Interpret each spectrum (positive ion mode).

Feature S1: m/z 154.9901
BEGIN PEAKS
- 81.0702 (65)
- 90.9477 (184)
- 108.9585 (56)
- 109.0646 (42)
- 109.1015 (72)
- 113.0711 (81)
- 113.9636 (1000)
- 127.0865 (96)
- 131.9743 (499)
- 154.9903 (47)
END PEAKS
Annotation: Reads as inorganic or metal-containing ion. tR 284 s.

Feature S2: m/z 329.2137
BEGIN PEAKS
- 81.0700 (567) [C6H9+]
- 83.0855 (259) [C6H11+]
- 93.0698 (287) [C7H9+]
- 95.0855 (506) [C7H11+]
- 107.0855 (257) [C8H11+]
- 109.1012 (252) [C8H13+]
- 113.0596 (1000) [C6H9O2+]
- 115.0575 (431) [C6H11S+]
- 133.0682 (953) [C6H13OS+]
- 311.2039 (273) [C18H31O2S+]
END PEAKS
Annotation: Ion formula probably C18H33O3S+. A better scan would help confirm this. tR 285 s.

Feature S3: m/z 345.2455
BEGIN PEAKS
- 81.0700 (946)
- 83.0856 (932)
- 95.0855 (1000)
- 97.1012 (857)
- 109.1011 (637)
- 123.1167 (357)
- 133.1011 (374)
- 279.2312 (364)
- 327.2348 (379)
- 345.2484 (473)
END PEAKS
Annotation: Mass differences fit H2O to 327.2348. Candidate ion formulas, none certain: C19H37O3S+, score 0.71. Assuming C19H37O3S+: fragments: 327.2348 C19H35O2S+, 279.2312 C18H31O2+, 133.1011 C10H13+, 123.1167 C9H15+, 109.1011 C8H13+, 97.1012 C7H13+, 95.0855 C7H11+, 83.0856 C6H11+, 81.0700 C6H9+. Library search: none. tR 286 s.

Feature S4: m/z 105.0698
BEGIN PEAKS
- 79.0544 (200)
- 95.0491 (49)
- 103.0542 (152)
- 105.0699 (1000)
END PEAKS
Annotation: Ion formula C8H9+; adduct and structure open. tR 286 s.

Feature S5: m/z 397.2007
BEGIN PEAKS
- 81.0336 (154) [C5H5O+]
- 95.0490 (33)
- 113.0597 (55) [C6H9O2+]
- 119.0855 (1000) [C9H11+]
- 133.0647 (825) [C9H9O+]
- 145.1010 (37)
- 151.0757 (21)
- 154.0775 (44)
- 157.1010 (24)
- 369.0233 (109)
END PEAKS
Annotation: Ion formula probably C24H29O5+. A better scan would help confirm this. tR 286 s.
Ranked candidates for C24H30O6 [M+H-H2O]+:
Dimethyldibenzylidene sorbitol, Cc1ccc(C2OC3COC(c4ccc(C)c(C)c4)OC3C(C(O)CO)O2)cc1C (17%)
Cc1ccc(C)c(C2OC3COC(c4cc(C)ccc4C)OC3C(C(O)CO)O2)c1 (6%)
not listed (77%)

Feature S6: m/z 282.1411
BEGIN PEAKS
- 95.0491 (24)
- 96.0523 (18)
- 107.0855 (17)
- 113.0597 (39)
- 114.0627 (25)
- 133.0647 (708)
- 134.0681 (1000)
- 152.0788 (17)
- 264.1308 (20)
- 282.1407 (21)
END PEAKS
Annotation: Ion formula probably C15H21O5+. What was isolated is the M+1 isotope of that ion. tR 287 s.

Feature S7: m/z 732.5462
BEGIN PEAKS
- 97.0648 (41) [C6H9O+]
- 99.0804 (75) [C6H11O+]
- 101.0961 (62) [C6H13O+]
- 115.0754 (236) [C6H11O2+]
- 117.0910 (1000) [C6H13O2+]
- 157.1224 (55) [C9H17O2+]
- 175.1329 (415) [C9H19O3+]
- 233.1747 (143) [C12H25O4+]
- 291.2163 (37)
- 447.3471 (67)
END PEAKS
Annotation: Likely PPG (12), CC(O)COC(C)COC(C)COC(C)COC(C)COC(C)COC(C)COC(C)COC(C)COC(C)COC(C)COC(C)CO (C36H74O13, [M+NH4]+). Class: Organooxygen compounds. tR 288 s.
Ranked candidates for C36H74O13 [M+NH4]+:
PPG (12), CC(O)COC(C)COC(C)COC(C)COC(C)COC(C)COC(C)COC(C)COC(C)COC(C)COC(C)COC(C)CO (89%)
not listed (11%)

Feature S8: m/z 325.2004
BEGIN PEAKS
- 111.0440 (42) [C6H7O2+]
- 153.0547 (79) [C8H9O3+]
- 165.1274 (425) [C11H17O+]
- 181.0495 (50) [C9H9O4+]
- 191.1065 (55) [C12H15O2+]
- 209.1172 (1000) [C12H17O3+]
- 237.1120 (994) [C13H17O4+]
- 269.1382 (215) [C14H21O5+]
- 293.1744 (102) [C17H25O4+]
- 307.2267 (106)
END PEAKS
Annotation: Ion formula probably C18H29O5+. tR 294 s.

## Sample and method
Species: Homo sapiens
Mass spectrometer: Q Exactive
Extract: methanol-water (1:1)
Material: tooth powder
Clinical group: no disease reported
Method: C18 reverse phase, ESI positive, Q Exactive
Dataset: phase2 1000 teeth
